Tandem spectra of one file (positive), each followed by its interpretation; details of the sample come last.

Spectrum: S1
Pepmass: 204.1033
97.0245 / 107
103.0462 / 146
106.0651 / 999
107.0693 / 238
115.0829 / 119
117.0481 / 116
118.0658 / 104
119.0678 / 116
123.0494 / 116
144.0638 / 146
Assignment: Ion formula probably C12H14NO2+. Much of the strong signal is not assigned to this ion. Retention time: 13.1 min.

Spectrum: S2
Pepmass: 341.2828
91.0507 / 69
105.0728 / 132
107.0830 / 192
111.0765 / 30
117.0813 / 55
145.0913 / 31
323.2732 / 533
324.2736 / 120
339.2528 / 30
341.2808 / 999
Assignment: Composition C24H37O+; not identified further. Another ion of the same compound would help confirm this. Retention time: 14.0 min.

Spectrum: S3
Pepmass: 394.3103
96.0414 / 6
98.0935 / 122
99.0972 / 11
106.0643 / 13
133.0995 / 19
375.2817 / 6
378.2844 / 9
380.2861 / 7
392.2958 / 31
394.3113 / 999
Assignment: C27H40NO+; most likely C27H39NO as [M+H]+. No structure assigned. Retention time: 15.0 min.

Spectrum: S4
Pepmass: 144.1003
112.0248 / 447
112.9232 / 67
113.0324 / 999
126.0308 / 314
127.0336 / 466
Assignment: Composition C7H14NO2+; not identified further. Much of the strong signal is not assigned to this ion. Retention time: 13.3 min.

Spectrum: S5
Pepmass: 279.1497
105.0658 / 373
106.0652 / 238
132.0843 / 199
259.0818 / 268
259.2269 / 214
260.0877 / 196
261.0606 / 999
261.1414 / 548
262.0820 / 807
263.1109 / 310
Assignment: Low-mass fragments fit 106.0652 C7H8N+. No formula scored well. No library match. Retention time: 12.7 min.

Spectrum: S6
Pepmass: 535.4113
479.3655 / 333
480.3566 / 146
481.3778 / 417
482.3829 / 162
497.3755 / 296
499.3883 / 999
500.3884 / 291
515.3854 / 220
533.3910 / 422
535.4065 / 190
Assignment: Neutral losses: 2 H2O to 499.3883, 3 H2O to 481.3778. Tentative formulas, best first: C31H55N2O5+ (score 0.25, explains 75%). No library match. Retention time: 14.7 min.

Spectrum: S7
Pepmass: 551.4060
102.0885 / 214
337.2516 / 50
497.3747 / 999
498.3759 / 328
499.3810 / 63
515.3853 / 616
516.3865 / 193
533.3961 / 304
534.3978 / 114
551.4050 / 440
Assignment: C31H55N2O6+; most likely C31H54N2O6 as [M+H]+. No structure assigned. Class: Steroids and steroid derivatives. Confidence 0.87. Retention time: 15.0 min.
Candidates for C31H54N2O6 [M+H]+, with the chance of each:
Murecholamide, CC(=O)N(O)CCCCCNC(=O)CCC(C)C1CCC2C3C(O)CC4CC(O)CCC4(C)C3CC(O)C12C, p=0.49
other, p=0.51
Peak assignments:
551.4050: precursor
533.3961: C31H53N2O5+
515.3853: C31H51N2O4+
497.3747: C31H49N2O3+

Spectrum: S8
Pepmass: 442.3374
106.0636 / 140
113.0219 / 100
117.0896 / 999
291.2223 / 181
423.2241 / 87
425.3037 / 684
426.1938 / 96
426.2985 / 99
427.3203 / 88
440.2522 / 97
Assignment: Tentative formulas, best first: C25H48NO3S+ (score 0.09, explains 49%). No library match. Retention time: 14.2 min.

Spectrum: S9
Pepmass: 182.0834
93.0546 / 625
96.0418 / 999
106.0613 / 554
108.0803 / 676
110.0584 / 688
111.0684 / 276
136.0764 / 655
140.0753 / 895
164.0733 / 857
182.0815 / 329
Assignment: Neutral losses: H2O to 164.0733, CH2O2 to 136.0764. No formula scored well. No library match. Retention time: 13.8 min.

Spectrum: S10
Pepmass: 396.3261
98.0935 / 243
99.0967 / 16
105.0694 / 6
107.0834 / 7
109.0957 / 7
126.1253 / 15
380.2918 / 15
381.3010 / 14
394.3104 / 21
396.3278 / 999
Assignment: Composition C27H42NO+; not identified further. Retention time: 12.8 min.

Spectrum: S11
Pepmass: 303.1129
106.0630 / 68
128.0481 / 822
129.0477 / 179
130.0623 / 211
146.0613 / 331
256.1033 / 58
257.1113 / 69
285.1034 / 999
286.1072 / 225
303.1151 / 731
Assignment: Tentative formulas, best first: C14H20N2NaO2S+ (score 0.08, explains 83%). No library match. Retention time: 15.4 min.

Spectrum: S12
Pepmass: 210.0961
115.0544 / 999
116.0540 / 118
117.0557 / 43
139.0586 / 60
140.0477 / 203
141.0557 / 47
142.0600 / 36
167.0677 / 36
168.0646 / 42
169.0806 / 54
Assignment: Tentative formulas, best first: C11H16NOS+ (score 0.27, explains 46%). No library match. Retention time: 16.1 min.

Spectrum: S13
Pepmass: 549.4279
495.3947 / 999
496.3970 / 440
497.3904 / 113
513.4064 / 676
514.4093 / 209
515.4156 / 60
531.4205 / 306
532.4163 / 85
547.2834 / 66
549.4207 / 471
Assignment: Neutral losses: 2 H2O to 513.4064, 3 H2O to 495.3947. Tentative formulas, best first: C32H57N2O5+ (score 0.82, explains 80%). Top candidate: [M+H]+ of C32H56N2O5. If C32H57N2O5+: fragments: 513.4064 C32H53N2O3+, 497.3904 C28H53N2O5+, 495.3947 C32H51N2O2+. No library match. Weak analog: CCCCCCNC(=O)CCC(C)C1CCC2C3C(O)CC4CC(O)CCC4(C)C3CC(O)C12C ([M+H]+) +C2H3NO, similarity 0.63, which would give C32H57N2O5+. Retention time: 15.6 min.

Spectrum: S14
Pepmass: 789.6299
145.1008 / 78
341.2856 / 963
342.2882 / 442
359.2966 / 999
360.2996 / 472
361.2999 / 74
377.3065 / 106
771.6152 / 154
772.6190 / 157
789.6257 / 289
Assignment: Ion formula probably C48H85O8+. Confidence 0.88. Retention time: 17.2 min.
Candidates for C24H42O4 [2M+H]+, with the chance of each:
5beta-Cholane-3alpha,7alpha,12alpha,24-tetrol, CC(CCCO)C1CCC2C3C(O)CC4CC(O)CCC4(C)C3CC(O)C12C, p=0.19
CC(O)CC(C)C1CCC2C3C(O)CC4CC(O)CCC4(C)C3CC(O)C12C, p=0.03
other, p=0.78
Peak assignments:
789.6257: precursor
771.6152: C48H83O7+
377.3065: C24H41O3+
341.2856: C24H37O+
145.1008: C11H13+

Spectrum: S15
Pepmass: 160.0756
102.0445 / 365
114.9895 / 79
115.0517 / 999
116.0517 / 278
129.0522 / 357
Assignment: Composition C10H10NO+; not identified further. Much of the strong signal is not assigned to this ion. Retention time: 12.8 min.

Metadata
Organism or sample type: Bacillus tequilensis
MS platform: micrOTOF-Q II
Preparation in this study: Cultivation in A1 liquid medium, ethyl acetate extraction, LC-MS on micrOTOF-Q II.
Material: bacterial culture extract
Strain: BRB-191
Extract: ethyl acetate
Medium: A1 liquid medium
Method: micrOTOF-Q II
Study: Marine Bacteria from Sao / Brazil
MassIVE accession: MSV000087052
